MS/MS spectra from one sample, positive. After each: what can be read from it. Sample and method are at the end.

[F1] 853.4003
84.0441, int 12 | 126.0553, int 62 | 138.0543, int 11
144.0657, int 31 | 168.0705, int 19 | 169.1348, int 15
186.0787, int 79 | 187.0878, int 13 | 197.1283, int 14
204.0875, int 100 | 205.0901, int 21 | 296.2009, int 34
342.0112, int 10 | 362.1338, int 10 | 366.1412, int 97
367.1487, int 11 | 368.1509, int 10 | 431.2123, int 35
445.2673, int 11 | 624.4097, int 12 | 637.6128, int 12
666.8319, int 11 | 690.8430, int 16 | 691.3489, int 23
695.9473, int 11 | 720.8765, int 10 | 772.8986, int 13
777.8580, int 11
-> Losses from the precursor: C6H10O5 to 691.3489. Small ions: 169.1348 C9H17N2O+, 144.0657 C6H10NO3+, 84.0441 C4H6NO+. RT = 2.8 min

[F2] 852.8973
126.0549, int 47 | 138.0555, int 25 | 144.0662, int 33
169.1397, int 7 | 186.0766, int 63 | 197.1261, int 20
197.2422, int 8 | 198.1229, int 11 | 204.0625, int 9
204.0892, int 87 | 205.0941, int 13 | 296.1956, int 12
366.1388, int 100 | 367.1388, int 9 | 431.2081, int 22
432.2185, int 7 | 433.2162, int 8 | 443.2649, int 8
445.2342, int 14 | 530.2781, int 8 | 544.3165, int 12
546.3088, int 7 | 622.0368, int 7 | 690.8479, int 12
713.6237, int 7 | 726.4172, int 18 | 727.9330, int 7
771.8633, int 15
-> Losses from the precursor: C6H10O5 to 690.8479. Small ions: 144.0662 C6H10NO3+. RT = 2.8 min

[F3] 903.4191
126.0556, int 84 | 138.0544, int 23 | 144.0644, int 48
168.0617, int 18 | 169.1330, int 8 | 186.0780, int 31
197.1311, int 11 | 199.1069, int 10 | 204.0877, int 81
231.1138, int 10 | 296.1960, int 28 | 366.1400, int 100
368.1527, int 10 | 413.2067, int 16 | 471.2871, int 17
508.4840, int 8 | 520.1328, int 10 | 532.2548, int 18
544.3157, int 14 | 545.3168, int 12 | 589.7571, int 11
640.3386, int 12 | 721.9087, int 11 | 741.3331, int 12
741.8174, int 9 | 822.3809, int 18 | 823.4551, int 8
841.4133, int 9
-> C38H67N2O22+; most likely C38H66N2O22 as [M+H]+. No structure assigned. (p = 0.74). RT = 2.9 min.
Possible structures for C38H66N2O22 [M+H]+ (probability): COC(=O)CCCCCCCCOC1OC(CO)C(O)C(OC2OC(CO)C(O)C(OC3OC(CO)C(O)C(O)C3NC(C)=O)C2OC2OC(C)C(O)C(O)C2O)C1NC(C)=O: 22%; COC(=O)CCCCCCCCOC1OC(CO)C(OC2OC(CO)C(O)C(OC3OC(CO)C(O)C(O)C3NC(C)=O)C2OC2OC(C)C(O)C(O)C2O)C(O)C1NC(C)=O: 21%; none of these: 57%
Peaks: 126.0556 C6H8NO2+; 138.0544 C7H8NO2+; 144.0644 C6H10NO3+; 169.1330 C9H17N2O+; 197.1311 C15H17+; 199.1069 C9H15N2O3+; 204.0877 C8H14NO5+; 231.1138 C13H15N2O2+; 366.1400 C14H24NO10+; 413.2067 C23H29N2O5+; 520.1328 C13H30NO20+; 544.3157 C27H46NO10+; 545.3168 C24H49O13+; 640.3386 C25H54NO17+; 822.3809 C37H60NO19+ loss of CH7NO3

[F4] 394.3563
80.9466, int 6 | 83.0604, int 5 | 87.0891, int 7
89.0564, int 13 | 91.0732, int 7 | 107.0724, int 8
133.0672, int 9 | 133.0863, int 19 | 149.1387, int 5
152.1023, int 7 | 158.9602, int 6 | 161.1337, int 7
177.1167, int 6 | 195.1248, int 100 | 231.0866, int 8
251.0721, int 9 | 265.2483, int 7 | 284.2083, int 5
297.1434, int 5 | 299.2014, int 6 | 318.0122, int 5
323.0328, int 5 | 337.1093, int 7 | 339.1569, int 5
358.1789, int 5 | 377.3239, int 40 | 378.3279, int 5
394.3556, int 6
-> Small ions: 161.1337 C12H17+, 149.1387 C5H17N4O+. RT = 6.8 min

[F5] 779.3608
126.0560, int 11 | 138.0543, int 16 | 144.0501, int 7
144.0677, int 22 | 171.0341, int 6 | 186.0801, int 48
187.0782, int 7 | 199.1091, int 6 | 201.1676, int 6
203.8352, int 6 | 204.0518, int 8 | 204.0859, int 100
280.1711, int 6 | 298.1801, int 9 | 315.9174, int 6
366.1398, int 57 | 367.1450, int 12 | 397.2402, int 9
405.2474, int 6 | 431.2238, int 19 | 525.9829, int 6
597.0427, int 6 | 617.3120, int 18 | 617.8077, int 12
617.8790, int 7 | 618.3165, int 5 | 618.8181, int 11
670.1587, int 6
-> Losses from the precursor: C6H10O5 to 617.3120. Small ions: 126.0560 C6H8NO2+. RT = 2.4 min

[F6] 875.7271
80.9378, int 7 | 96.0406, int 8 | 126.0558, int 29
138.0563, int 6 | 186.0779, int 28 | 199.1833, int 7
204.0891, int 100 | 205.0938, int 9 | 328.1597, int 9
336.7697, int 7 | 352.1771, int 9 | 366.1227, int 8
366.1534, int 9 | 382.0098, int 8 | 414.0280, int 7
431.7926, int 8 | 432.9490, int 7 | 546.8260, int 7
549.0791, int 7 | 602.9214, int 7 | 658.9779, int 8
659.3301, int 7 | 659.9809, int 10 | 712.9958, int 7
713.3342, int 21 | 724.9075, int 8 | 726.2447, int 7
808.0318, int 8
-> Small ions: 138.0563 C7H8NO2+, 126.0558 C6H8NO2+. RT = 2.0 min

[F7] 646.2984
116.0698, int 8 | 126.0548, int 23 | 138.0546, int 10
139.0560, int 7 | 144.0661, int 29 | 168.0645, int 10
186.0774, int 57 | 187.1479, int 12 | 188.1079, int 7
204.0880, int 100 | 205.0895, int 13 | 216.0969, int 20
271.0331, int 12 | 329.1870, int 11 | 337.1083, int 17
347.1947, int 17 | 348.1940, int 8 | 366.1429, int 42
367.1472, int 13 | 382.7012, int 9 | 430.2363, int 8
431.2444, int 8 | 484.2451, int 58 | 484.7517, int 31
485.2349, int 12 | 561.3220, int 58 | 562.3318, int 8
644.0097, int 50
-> Losses from the precursor: C6H10O5 to 484.2451. Small ions: 144.0661 C6H10NO3+, 116.0698 C5H10NO2+. RT = 2.2 min

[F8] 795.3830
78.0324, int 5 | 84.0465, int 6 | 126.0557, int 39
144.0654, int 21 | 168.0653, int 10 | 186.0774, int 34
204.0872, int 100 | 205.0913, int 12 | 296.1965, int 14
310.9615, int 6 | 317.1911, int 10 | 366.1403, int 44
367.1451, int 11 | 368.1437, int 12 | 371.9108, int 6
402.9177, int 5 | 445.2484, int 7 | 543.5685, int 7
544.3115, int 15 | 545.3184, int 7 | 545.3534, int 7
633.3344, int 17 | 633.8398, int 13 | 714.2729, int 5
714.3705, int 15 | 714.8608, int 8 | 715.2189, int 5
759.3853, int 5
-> Losses from the precursor: C6H10O5 to 633.3344. Small ions: 144.0654 C6H10NO3+, 126.0557 C6H8NO2+. RT = 3.0 min

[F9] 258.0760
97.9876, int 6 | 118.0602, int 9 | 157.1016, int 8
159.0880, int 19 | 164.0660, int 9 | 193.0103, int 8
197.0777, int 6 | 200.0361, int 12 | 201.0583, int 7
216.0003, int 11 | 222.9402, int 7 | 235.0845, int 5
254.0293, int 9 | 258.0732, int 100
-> Ion formula probably C12H13NNaO4+. Another ion of the same compound would help confirm this. RT = 2.9 min

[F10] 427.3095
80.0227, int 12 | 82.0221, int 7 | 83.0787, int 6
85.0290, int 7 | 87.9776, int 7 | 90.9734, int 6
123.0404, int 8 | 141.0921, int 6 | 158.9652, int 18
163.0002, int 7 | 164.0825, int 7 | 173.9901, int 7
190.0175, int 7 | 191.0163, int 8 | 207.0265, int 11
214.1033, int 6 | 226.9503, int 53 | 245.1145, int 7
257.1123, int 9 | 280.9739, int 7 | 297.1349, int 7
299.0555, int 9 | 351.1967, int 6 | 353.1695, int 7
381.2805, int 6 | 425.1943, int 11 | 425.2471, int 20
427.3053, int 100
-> Small ions: 141.0921 C8H13O2+, 85.0290 C4H5O2+. RT = 10.5 min

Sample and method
Organism or sample type: Homo sapiens
Mass spectrometer: impact
Preparation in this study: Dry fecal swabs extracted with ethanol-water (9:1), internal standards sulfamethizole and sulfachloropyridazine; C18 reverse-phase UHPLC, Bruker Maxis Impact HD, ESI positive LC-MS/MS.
Material: feces
Extract: ethanol-water (9:1)
Method: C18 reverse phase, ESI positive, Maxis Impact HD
Time: day 18
Clinical group: healthy
Project: Malawi Legume Study
Accession: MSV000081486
